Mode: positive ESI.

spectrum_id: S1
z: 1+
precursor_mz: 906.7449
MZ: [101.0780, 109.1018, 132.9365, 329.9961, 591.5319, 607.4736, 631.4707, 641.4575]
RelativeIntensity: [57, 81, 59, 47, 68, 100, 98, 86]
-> Tentative composition C58H98NO6+. What was isolated is the M+2 isotope of that ion. tR 20.1 min. CE 30.

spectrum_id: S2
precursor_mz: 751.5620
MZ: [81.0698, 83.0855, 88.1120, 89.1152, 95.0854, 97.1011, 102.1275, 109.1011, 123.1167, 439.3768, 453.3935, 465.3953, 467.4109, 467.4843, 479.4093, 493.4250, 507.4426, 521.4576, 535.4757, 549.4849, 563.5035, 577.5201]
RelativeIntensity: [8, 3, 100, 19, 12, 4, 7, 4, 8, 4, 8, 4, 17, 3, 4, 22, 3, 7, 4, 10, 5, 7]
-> Low-mass fragments fit 123.1167 C9H15+, 102.1275 C6H16N+, 95.0854 C7H11+, 88.1120 C5H14N+, 81.0698 C6H9+. The spectrum may be mixed. tR 20.1 min. CE 30.

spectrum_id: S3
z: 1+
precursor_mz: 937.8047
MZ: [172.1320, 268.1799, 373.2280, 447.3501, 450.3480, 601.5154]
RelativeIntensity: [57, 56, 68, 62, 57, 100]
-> Tentative composition C60H106NO6+. What was isolated is the M+1 isotope of that ion. tR 20.1 min. CE 30.

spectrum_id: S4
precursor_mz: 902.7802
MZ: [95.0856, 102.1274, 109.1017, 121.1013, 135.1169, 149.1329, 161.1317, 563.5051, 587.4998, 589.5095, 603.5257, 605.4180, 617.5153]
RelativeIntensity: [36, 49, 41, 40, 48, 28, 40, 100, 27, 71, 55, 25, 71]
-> The ion is C56H104NO7+. A better scan would help confirm this. tR 20.1 min. CE 30.

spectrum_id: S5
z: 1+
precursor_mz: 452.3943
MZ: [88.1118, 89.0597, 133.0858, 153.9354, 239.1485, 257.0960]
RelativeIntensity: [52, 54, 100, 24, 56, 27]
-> Tentative composition C24H54NO6+. Likely class: Organooxygen compounds. tR 20.1 min. CE 30.
Annotated peaks: 239.1485 = C10H23O6+

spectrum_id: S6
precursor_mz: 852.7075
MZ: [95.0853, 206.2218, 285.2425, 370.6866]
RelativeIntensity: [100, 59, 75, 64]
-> Tentative composition C54H94NO6+. tR 20.1 min. CE 30.
Annotated peaks: 95.0853 = C7H11+ | 285.2425 = C17H33O3+

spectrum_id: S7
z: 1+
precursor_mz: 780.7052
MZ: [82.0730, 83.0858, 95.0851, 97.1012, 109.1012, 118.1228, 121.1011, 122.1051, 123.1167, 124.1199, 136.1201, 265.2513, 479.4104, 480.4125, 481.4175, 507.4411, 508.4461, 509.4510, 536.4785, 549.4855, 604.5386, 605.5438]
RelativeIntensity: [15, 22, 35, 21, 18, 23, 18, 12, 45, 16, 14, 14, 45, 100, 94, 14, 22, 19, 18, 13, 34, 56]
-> Tentative composition C48H94NO6+. A better scan would help confirm this. tR 20.1 min. CE 30.

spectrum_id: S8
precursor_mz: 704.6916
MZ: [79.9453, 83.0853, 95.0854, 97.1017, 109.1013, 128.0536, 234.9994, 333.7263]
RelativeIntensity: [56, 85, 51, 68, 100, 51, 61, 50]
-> Tentative composition C46H90NO3+. A better scan would help confirm this. tR 20.1 min. CE 30.
Annotated peaks: 83.0853 = C6H11+ | 95.0854 = C7H11+ | 97.1017 = C7H13+ | 109.1013 = C8H13+

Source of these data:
Acquired on: Thermo Orbitrap ID-X Tribrid
Method: positive mode lipidomics, C18
Run type: pooled QC
Run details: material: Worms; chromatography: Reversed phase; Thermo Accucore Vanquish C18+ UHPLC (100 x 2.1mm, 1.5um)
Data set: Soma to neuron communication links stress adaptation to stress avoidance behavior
